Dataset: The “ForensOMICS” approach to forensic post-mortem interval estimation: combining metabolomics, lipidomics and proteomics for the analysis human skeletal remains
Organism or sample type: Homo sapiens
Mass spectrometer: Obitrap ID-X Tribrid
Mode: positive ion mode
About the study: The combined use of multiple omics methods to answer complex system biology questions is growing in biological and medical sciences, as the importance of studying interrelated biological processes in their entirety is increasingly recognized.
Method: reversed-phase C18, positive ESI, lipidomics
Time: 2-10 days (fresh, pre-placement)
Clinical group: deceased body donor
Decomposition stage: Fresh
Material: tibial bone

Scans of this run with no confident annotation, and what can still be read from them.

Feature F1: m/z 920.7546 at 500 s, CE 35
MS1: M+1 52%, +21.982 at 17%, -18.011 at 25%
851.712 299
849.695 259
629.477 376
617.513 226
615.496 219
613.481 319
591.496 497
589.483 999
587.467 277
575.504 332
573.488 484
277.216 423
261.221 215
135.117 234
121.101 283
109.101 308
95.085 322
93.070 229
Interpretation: Best ion formula, uncertain: C55H102NO9+.
Fragment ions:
- 93.070: C7H9+
- 95.085: C7H11+
- 109.101: C8H13+
- 261.221: C18H29O+
- 277.216: C18H29O2+
- 573.488: C37H65O4+
- 575.504: C37H67O4+
- 587.467: C37H63O5+
- 589.483: C37H65O5+
- 591.496: C37H67O5+
- 615.496: C39H67O5+
- 617.513: C39H69O5+
- 849.695: C55H93O6+ (H9NO3 lost)

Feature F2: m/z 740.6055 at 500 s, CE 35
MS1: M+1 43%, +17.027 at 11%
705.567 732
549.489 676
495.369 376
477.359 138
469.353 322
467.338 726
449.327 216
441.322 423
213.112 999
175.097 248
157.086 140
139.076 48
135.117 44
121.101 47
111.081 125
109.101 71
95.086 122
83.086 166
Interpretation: Best ion formula, uncertain: C43H82NO8+.
Fragment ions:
- 83.086: C6H11+
- 95.086: C7H11+
- 109.101: C8H13+
- 111.081: C7H11O+
- 139.076: C8H11O2+
- 157.086: C8H13O3+
- 175.097: C8H15O4+
- 213.112: C11H17O4+
- 441.322: C25H45O6+
- 467.338: C27H47O6+
- 469.353: C27H49O6+
- 495.369: C29H51O6+
- 549.489: C35H65O4+ (C8H17NO4 lost)
- 705.567: C43H77O7+ (H2O + NH3 lost)

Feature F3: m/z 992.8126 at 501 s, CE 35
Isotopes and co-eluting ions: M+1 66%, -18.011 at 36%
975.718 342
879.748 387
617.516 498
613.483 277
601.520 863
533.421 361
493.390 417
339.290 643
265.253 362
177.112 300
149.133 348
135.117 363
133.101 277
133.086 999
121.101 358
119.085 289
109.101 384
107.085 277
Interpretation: Low-mass fragments fit 149.133 C11H17+, 119.085 C9H11+, 109.101 C8H13+, 107.085 C8H11+.

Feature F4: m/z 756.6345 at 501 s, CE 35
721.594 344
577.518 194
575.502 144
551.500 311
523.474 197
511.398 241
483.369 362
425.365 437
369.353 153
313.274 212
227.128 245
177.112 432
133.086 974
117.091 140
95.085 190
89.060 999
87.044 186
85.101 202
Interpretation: Best ion formula, uncertain: C44H86NO8+. Estimated probability 0.52. The spectrum may be mixed.
Fragment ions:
- 85.101: C6H13+
- 87.044: C4H7O2+
- 95.085: C7H11+
- 117.091: C6H13O2+
- 227.128: C12H19O4+
- 313.274: C19H37O3+
- 369.353: C27H45+
- 483.369: C28H51O6+
- 511.398: C30H55O6+
- 523.474: C33H63O4+
- 577.518: C37H69O4+ (C7H17NO4 lost)

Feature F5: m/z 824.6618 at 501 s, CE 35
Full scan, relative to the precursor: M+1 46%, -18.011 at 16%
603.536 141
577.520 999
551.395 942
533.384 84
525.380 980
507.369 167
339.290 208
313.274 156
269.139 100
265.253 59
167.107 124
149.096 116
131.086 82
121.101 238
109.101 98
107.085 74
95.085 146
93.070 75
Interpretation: Best ion formula, uncertain: C48H90NO9+.
Fragment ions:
- 93.070: C7H9+
- 95.085: C7H11+
- 107.085: C8H11+
- 109.101: C8H13+
- 131.086: C10H11+
- 149.096: C10H13O+
- 167.107: C10H15O2+
- 265.253: C18H33O+
- 269.139: C14H21O5+
- 313.274: C19H37O3+
- 339.290: C21H39O3+
- 507.369: C30H51O6+
- 525.380: C30H53O7+
- 551.395: C32H55O7+
- 577.520: C37H69O4+
- 603.536: C39H71O4+

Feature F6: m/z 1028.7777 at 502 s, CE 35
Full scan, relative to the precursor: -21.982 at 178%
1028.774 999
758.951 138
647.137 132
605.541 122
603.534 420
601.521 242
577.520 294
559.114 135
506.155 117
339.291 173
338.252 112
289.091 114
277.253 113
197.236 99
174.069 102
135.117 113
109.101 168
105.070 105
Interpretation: Low-mass fragments fit 109.101 C8H13+, 105.070 C8H9+.

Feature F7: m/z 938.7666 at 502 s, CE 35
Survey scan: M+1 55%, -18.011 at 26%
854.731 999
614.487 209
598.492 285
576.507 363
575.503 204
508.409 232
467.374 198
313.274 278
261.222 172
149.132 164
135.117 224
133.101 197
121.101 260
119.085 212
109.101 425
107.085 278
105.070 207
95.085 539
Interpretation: Low-mass fragments fit 149.132 C11H17+, 119.085 C9H11+, 109.101 C8H13+, 107.085 C8H11+, 105.070 C8H9+, 95.085 C7H11+.

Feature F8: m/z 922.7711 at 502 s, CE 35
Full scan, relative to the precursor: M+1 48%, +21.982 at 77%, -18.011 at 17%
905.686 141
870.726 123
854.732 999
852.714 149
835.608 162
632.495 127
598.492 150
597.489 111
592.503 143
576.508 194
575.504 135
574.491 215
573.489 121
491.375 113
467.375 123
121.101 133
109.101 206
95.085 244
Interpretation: Low-mass fragments fit 109.101 C8H13+, 95.085 C7H11+.

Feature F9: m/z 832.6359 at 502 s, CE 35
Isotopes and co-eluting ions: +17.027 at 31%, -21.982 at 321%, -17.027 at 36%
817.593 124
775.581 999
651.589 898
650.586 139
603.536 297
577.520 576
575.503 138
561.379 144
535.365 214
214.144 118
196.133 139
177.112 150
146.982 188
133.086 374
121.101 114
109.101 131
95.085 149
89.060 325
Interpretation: Best ion formula, uncertain: C42H90NO14+. The call may need more than this one scan.

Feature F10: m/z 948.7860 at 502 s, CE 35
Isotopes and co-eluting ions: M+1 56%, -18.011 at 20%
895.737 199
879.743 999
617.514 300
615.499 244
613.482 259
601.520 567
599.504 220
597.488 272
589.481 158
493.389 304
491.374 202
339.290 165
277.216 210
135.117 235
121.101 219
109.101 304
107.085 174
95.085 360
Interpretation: Best ion formula, uncertain: C57H106NO9+. Estimated probability 0.69.
Fragment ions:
- 95.085: C7H11+
- 107.085: C8H11+
- 109.101: C8H13+
- 277.216: C18H29O2+
- 339.290: C21H39O3+
- 491.374: C30H51O5+
- 493.389: C30H53O5+
- 589.481: C37H65O5+
- 599.504: C39H67O4+
- 601.520: C39H69O4+
- 615.499: C39H67O5+
- 617.514: C39H69O5+
- 895.737: C57H99O7+ (2 H2O + NH3 lost)

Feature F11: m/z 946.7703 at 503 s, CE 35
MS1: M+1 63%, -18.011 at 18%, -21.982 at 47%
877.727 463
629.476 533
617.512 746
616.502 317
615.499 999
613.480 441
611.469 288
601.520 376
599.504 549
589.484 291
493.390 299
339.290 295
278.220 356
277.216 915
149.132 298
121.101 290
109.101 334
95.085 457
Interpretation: Best ion formula, uncertain: C57H104NO9+.
Fragment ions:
- 95.085: C7H11+
- 109.101: C8H13+
- 149.132: C11H17+
- 277.216: C18H29O2+
- 339.290: C21H39O3+
- 493.390: C30H53O5+
- 589.484: C37H65O5+
- 599.504: C39H67O4+
- 601.520: C39H69O4+
- 613.480: C39H65O5+
- 615.499: C39H67O5+
- 617.512: C39H69O5+
- 629.476: C39H65O6+

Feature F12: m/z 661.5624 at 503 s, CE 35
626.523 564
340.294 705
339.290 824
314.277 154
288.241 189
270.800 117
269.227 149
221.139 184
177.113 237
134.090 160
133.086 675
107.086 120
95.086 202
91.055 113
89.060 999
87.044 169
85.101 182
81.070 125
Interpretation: Best ion formula, uncertain: C41H74NO5+.

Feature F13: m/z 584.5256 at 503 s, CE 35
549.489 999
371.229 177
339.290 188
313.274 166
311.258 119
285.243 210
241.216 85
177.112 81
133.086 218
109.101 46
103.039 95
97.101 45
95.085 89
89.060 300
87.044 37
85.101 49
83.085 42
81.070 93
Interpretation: C35H70NO5+; most likely C35H66O5 as [M+NH4]+. No structure assigned. Likely class: Glycerolipids. This scan alone may not settle the call. Estimated probability 0.93. The spectrum may be mixed.
Fragment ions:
- 81.070: C6H9+
- 83.085: C6H11+
- 85.101: C6H13+
- 95.085: C7H11+
- 97.101: C7H13+
- 103.039: C4H7O3+
- 109.101: C8H13+
- 241.216: C15H29O2+
- 285.243: C17H33O3+
- 311.258: C19H35O3+
- 313.274: C19H37O3+
- 339.290: C21H39O3+
- 549.489: C35H65O4+ (H2O + NH3 lost)

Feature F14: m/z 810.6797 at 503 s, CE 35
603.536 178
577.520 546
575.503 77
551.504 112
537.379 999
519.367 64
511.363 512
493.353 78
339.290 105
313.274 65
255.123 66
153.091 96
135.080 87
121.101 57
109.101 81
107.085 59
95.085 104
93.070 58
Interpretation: Best ion formula, uncertain: C48H92NO8+. Likely class: Glycerolipids. Estimated probability 0.80. The spectrum may be mixed.
Fragment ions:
- 93.070: C7H9+
- 95.085: C7H11+
- 107.085: C8H11+
- 109.101: C8H13+
- 135.080: C9H11O+
- 153.091: C9H13O2+
- 255.123: C13H19O5+
- 313.274: C19H37O3+
- 339.290: C21H39O3+
- 511.363: C29H51O7+
- 551.504: C35H67O4+
- 575.503: C37H67O4+
- 577.520: C37H69O4+
- 603.536: C39H71O4+

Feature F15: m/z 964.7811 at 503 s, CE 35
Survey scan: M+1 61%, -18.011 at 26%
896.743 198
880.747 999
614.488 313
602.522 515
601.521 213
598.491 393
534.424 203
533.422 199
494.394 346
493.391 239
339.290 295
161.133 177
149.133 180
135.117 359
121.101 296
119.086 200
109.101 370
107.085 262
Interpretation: Low-mass fragments fit 161.133 C12H17+, 149.133 C11H17+, 119.086 C9H11+, 109.101 C8H13+, 107.085 C8H11+.
